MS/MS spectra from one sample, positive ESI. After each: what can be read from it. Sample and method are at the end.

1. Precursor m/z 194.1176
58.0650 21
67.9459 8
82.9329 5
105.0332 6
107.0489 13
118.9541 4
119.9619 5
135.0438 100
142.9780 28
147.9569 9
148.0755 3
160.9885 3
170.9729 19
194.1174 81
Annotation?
Ion C11H16NO2+, likely [M+H]+ of C11H15NO2; structure open. This scan alone may not settle the call. Retention 0.3 min.
Peak assignments: 194.1174 C11H16NO2+ (precursor); 135.0438 C8H7O2+; 107.0489 C7H7O+; 105.0332 C7H5O+; 58.0650 C3H8N+

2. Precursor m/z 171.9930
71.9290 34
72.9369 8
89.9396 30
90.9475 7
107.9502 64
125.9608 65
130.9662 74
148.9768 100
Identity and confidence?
Likely inorganic or metal-containing ion. Retention 0.3 min.

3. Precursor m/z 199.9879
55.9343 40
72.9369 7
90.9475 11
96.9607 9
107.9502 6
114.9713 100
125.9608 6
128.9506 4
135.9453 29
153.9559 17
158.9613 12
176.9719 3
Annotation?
Likely inorganic or metal-containing ion. Retention 0.3 min.

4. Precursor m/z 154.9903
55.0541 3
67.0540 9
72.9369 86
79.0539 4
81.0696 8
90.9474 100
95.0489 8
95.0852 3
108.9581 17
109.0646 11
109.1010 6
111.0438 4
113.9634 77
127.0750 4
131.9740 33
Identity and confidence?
Likely iron adduct ion: FeC4H7N2O+. Retention 0.3 min.

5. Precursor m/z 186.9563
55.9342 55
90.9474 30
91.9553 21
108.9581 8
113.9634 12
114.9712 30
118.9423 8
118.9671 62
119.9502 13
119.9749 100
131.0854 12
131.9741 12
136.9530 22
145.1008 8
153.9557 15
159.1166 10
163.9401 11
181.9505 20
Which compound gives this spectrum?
Likely inorganic or metal-containing ion. Retention 0.4 min.

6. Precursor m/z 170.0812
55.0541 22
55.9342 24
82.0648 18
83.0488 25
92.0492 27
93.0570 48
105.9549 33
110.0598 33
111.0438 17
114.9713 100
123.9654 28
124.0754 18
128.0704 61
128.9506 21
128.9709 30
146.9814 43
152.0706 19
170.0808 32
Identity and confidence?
Best ion formula, uncertain: C8H12NO3+. Retention 0.4 min.

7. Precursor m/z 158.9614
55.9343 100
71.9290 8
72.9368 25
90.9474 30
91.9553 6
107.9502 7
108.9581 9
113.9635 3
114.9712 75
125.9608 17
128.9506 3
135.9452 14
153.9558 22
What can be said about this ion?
Likely inorganic or metal-containing ion. Retention 0.4 min.

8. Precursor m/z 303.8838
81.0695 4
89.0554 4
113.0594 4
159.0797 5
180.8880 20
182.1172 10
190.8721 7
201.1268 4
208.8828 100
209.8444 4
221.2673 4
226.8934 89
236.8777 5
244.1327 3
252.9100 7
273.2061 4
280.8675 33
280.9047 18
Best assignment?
Likely inorganic or metal-containing ion. Retention 0.4 min.

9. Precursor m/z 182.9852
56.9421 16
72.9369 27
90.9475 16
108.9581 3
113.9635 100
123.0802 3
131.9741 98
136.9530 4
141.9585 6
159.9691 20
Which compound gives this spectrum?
Likely inorganic or metal-containing ion. This scan alone may not settle the call. Retention 0.4 min.

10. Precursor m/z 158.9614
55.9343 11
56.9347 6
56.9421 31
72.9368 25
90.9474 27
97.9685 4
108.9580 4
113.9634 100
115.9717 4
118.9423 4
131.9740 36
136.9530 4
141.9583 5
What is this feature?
Likely inorganic or metal-containing ion. Retention 0.4 min.

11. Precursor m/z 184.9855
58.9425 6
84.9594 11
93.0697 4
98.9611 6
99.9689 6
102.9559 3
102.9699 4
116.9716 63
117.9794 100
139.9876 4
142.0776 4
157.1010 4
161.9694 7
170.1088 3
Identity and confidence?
Likely inorganic or metal-containing ion. Retention 0.4 min.

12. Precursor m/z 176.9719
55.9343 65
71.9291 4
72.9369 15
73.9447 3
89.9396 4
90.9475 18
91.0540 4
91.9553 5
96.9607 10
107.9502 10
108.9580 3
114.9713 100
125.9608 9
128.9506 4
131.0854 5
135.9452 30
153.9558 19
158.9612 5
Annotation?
Likely inorganic or metal-containing ion. Retention 0.4 min.

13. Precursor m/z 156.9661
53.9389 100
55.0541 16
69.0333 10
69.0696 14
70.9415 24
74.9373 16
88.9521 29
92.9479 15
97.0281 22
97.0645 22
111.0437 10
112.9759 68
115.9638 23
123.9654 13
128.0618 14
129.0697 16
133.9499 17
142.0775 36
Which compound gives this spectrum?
Losses from the precursor: CO2 to 112.9759. Retention 0.4 min.

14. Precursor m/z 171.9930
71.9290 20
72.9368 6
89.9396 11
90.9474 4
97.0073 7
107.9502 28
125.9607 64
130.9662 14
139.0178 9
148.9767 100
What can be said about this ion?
Likely iron adduct ion: FeC4H8N2O2+. Retention 0.4 min.

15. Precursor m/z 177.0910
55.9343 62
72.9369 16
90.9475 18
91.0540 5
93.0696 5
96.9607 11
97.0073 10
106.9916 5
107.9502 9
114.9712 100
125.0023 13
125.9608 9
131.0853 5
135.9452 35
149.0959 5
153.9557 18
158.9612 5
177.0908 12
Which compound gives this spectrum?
Composition C11H13O2+; not identified further. Another ion of the same compound would help confirm this. Some main peaks are unassigned, so the spectrum may be mixed. Retention 0.4 min.

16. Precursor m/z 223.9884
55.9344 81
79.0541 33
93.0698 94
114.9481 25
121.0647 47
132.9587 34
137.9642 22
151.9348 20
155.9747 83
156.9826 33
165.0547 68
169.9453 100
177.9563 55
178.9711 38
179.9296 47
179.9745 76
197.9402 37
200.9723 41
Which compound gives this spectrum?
Likely inorganic or metal-containing ion. Retention 0.4 min.

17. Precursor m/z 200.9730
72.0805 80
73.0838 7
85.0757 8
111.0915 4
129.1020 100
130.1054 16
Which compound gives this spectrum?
No confident match or formula. Retention 0.6 min.

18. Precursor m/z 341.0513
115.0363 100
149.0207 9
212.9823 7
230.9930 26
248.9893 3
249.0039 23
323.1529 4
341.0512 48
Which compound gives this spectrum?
Likely O=S(=O)(O)CC1OC(OCC(O)CO)C(O)C(O)C1O or a close isomer (C9H18O10S, [M+Na]+). Likely class: Glycerolipids. Retention 0.6 min.
Peak assignments: 341.0512 C9H18NaO10S+ (precursor); 249.0039 C6H10NaO7S+; 115.0363 C3H8NaO3+
Chance of each structure for C9H18O10S [M+Na]+: O=S(=O)(O)CC1OC(OCC(O)CO)C(O)C(O)C1O: 70%; O=S(=O)(O)CC1OC(OC(CO)CO)C(O)C(O)C1O: 13%; something else: 17%

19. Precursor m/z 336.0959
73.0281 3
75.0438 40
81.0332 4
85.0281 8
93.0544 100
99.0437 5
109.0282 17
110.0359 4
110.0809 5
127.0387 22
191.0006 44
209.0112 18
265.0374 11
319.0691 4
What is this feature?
[M+NH4]+ of C9H18O10S; a weak lead is O=S(=O)(O)CC1OC(OCC(O)CO)C(O)C(O)C1O or something close to it. Likely class: Glycerolipids. Retention 0.6 min.
Peak assignments: 265.0374 C9H13O7S+; 209.0112 C6H9O6S+; 191.0006 C6H7O5S+; 127.0387 C6H7O3+; 109.0282 C6H5O2+; 99.0437 C5H7O2+; 93.0544 C3H9O3+; 85.0281 C4H5O2+; 81.0332 C5H5O+; 75.0438 C3H7O2+
Chance of each structure for C9H18O10S [M+NH4]+: O=S(=O)(O)CC1OC(OCC(O)CO)C(O)C(O)C1O: 68%; O=S(=O)(O)CC1OC(OC(CO)CO)C(O)C(O)C1O: 9%; something else: 23%

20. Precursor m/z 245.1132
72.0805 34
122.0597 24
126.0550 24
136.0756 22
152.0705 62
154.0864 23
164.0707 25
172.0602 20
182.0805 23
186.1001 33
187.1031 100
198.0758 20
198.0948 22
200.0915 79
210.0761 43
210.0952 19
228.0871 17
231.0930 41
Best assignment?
Best ion formula, uncertain: C10H17N2O5+. Retention 0.7 min.
Peak assignments: 228.0871 C10H14NO5+; 210.0761 C10H12NO4+; 200.0915 C9H14NO4+; 198.0758 C9H12NO4+; 182.0805 C9H12NO3+; 172.0602 C7H10NO4+; 164.0707 C9H10NO2+; 154.0864 C8H12NO2+; 152.0705 C8H10NO2+; 136.0756 C8H10NO+; 126.0550 C6H8NO2+; 122.0597 C7H8NO+; 72.0805 C4H10N+

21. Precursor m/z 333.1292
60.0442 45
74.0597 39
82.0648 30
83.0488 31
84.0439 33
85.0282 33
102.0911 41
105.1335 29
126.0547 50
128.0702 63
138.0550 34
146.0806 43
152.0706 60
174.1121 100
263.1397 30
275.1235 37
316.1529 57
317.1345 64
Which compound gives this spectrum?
Best ion formula, uncertain: C13H21N2O8+. Retention 0.7 min.
Peak assignments: 275.1235 C11H19N2O6+; 174.1121 C8H16NO3+; 152.0706 C8H10NO2+; 146.0806 C6H12NO3+; 138.0550 C7H8NO2+; 128.0702 C6H10NO2+; 126.0547 C6H8NO2+; 102.0911 C5H12NO+; 85.0282 C4H5O2+; 84.0439 C4H6NO+; 83.0488 C5H7O+; 82.0648 C5H8N+; 74.0597 C3H8NO+; 60.0442 C2H6NO+

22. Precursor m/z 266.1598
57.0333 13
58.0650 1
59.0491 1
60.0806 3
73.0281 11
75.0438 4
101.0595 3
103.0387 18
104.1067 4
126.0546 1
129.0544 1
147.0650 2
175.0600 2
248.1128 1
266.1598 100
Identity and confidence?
Best ion formula, uncertain: C11H24NO6+. This spectrum alone may not be enough to confirm it. Retention 0.7 min.
Peak assignments: 266.1598 C11H24NO6+ (precursor); 147.0650 C6H11O4+; 126.0546 C6H8NO2+; 104.1067 C5H14NO+; 103.0387 C4H7O3+; 101.0595 C5H9O2+; 75.0438 C3H7O2+; 73.0281 C3H5O2+; 60.0806 C3H10N+; 58.0650 C3H8N+; 57.0333 C3H5O+

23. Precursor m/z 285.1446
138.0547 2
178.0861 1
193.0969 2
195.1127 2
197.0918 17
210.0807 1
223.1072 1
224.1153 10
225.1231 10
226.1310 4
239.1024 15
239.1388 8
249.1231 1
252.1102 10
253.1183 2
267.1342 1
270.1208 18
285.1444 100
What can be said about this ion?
[M+H]+ of C13H20N2O5, probably Palythene, CC=CNC1=C(OC)C(=NCC(=O)O)CC(O)(CO)C1. Likely class: Carboxylic acids and derivatives. Retention 0.7 min.
Peak assignments: 285.1444 C13H21N2O5+ (precursor); 270.1208 C12H18N2O5+•; 267.1342 C13H19N2O4+; 253.1183 C12H17N2O4+; 252.1102 C12H16N2O4+•; 249.1231 C13H17N2O3+; 239.1388 C12H19N2O3+; 239.1024 C11H15N2O4+; 226.1310 C11H18N2O3+•; 225.1231 C11H17N2O3+ (piece *N=C1CC(O)(CO)CC(NC=CC)=C1OC); 224.1153 C11H16N2O3+•; 223.1072 C11H15N2O3+; 197.0918 C9H13N2O3+; 195.1127 C10H15N2O2+; 193.0969 C10H13N2O2+; 178.0861 C10H12NO2+; 138.0547 C7H8NO2+
Chance of each structure for C13H20N2O5 [M+H]+: Palythene, CC=CNC1=C(OC)C(=NCC(=O)O)CC(O)(CO)C1: 75%; something else: 25%

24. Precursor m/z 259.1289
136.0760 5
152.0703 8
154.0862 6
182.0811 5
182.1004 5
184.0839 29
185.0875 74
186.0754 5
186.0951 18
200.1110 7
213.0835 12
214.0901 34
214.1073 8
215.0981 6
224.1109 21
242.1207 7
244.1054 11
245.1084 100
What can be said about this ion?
Composition C11H19N2O5+; not identified further. This scan alone may not settle the call. Some main peaks are unassigned, so the spectrum may be mixed. Retention 0.7 min.

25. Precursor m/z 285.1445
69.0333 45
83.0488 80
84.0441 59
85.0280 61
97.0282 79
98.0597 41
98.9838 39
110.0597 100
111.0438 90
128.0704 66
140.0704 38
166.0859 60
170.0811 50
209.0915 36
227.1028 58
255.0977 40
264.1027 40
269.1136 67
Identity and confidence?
[M+H]+ of C13H20N2O5; best candidate, uncertain: Palythene, CC=CNC1=C(OC)C(=NCC(=O)O)CC(O)(CO)C1. Likely class: Carboxylic acids and derivatives. This scan alone may not settle the call. Retention 0.7 min.
Peak assignments: 269.1136 C12H17N2O5+; 255.0977 C11H15N2O5+; 227.1028 C10H15N2O4+; 209.0915 C10H13N2O3+; 170.0811 C8H12NO3+; 166.0859 C9H12NO2+; 140.0704 C7H10NO2+; 128.0704 C6H10NO2+; 111.0438 C6H7O2+; 110.0597 C6H8NO+; 98.0597 C5H8NO+; 97.0282 C5H5O2+; 85.0280 C4H5O2+; 84.0441 C4H6NO+; 83.0488 C5H7O+; 69.0333 C4H5O+
Chance of each structure for C13H20N2O5 [M+H]+: Palythene, CC=CNC1=C(OC)C(=NCC(=O)O)CC(O)(CO)C1: 70%; something else: 30%

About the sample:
MS platform: Orbitrap Fusion Lumos
Method: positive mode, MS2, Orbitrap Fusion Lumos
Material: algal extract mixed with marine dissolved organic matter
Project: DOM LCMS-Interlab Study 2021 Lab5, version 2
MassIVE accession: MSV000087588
